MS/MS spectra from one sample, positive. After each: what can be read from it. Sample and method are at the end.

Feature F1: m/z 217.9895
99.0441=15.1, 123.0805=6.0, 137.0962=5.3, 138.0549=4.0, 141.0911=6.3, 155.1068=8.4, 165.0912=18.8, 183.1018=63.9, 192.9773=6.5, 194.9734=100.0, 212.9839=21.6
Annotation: Likely inorganic or metal-containing ion. A better scan would help confirm this. Eluted at 34 s.

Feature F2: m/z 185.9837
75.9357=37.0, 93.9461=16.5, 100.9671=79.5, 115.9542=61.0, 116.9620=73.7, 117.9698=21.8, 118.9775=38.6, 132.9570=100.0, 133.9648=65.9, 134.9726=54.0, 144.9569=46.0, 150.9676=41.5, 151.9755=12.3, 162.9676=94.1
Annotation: Likely inorganic or metal-containing ion. Eluted at 34 s.

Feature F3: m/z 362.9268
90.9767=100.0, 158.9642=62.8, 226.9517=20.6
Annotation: Likely inorganic or metal-containing ion. Eluted at 36 s.

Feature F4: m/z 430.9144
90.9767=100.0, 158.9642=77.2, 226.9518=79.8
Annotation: Likely inorganic or metal-containing ion. Eluted at 37 s.

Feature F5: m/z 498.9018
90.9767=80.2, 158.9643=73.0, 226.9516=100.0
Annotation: Likely salt cluster ion: C7H3O10F6Na6+. Eluted at 37 s.

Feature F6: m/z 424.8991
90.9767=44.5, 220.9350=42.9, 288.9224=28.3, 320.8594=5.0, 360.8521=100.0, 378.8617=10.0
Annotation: Likely inorganic or metal-containing ion. Eluted at 37 s.

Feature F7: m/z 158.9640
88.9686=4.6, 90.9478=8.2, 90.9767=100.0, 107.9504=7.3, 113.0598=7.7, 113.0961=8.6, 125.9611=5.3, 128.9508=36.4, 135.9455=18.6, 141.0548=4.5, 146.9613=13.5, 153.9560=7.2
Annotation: Likely inorganic or metal-containing ion. Eluted at 37 s.

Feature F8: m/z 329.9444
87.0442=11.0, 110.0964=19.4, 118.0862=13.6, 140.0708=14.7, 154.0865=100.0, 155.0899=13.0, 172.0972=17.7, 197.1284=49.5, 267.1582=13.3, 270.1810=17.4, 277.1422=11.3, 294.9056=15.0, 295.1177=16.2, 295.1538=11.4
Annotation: Precursor loses H2O + NH3 to 294.9056. Low-mass fragments fit 118.0862 C5H12NO2+, 110.0964 C7H12N+, 87.0442 C4H7O2+. No formula scored well. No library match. Eluted at 38 s.

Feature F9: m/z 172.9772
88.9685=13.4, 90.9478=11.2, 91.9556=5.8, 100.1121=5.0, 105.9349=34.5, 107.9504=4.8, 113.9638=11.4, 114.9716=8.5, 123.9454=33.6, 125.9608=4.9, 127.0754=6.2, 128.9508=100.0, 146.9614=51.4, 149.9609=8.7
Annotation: Likely inorganic or metal-containing ion. Eluted at 48 s.

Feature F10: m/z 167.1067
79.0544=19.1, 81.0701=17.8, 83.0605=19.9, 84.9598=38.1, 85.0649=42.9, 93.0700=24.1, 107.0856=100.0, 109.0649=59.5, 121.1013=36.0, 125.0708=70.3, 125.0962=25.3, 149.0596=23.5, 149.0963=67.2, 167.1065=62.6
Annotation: Ion C10H15O2+, likely [M+H]+ of C10H14O2; structure open. Eluted at 49 s.
Fragment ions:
167.1065 C10H15O2+ precursor
149.0963 C10H13O+
125.0962 C8H13O+
121.1013 C9H13+
109.0649 C7H9O+
107.0856 C8H11+
93.0700 C7H9+
85.0649 C5H9O+
81.0701 C6H9+
79.0544 C6H7+

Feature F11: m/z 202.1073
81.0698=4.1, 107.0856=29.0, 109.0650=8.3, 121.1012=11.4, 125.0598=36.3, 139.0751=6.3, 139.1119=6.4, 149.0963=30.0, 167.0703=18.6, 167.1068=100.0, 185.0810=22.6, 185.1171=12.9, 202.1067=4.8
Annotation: Ion C9H16NO4+, likely [M+NH4]+ of C9H12O4; structure open. Much of the strong signal is not assigned to this ion. Eluted at 50 s.

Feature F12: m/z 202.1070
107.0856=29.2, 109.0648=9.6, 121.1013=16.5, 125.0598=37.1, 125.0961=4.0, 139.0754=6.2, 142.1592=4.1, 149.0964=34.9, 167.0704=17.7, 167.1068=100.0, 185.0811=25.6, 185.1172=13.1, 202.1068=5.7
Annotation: Ion C9H16NO4+, likely [M+NH4]+ of C9H12O4; structure open. Much of the strong signal is not assigned to this ion. Eluted at 71 s.

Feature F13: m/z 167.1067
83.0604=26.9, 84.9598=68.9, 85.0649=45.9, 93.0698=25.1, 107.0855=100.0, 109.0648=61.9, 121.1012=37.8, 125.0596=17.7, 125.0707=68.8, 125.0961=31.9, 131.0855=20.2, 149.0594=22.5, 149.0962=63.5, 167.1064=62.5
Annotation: Ion C10H15O2+, likely [M+H]+ of C10H14O2; structure open. Eluted at 80 s.
Fragment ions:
167.1064 C10H15O2+ precursor
149.0962 C10H13O+
131.0855 C10H11+
125.0961 C8H13O+
125.0596 C7H9O2+
121.1012 C9H13+
109.0648 C7H9O+
107.0855 C8H11+
93.0698 C7H9+
85.0649 C5H9O+

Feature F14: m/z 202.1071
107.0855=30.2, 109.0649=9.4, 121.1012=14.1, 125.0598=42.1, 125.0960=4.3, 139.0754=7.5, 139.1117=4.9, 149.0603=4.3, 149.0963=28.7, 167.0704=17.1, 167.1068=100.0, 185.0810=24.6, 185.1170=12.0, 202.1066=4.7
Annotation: Ion C9H16NO4+, likely [M+NH4]+ of C9H12O4; structure open. Much of the strong signal is not assigned to this ion. Eluted at 98 s.

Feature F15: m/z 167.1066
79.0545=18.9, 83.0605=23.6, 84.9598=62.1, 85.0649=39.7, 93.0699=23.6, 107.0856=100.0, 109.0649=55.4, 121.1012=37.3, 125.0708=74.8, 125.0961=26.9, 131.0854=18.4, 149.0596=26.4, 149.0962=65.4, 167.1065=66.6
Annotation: Ion C10H15O2+, likely [M+H]+ of C10H14O2; structure open. Eluted at 110 s.
Fragment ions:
167.1065 C10H15O2+ precursor
149.0962 C10H13O+
131.0854 C10H11+
125.0961 C8H13O+
121.1012 C9H13+
109.0649 C7H9O+
107.0856 C8H11+
93.0699 C7H9+
85.0649 C5H9O+
79.0545 C6H7+

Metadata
Acquired on: Q Exactive
Study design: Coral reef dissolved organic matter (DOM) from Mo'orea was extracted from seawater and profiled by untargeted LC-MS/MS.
Method: Q Exactive LC-MS/MS, PPL extract
Run type: blank
Data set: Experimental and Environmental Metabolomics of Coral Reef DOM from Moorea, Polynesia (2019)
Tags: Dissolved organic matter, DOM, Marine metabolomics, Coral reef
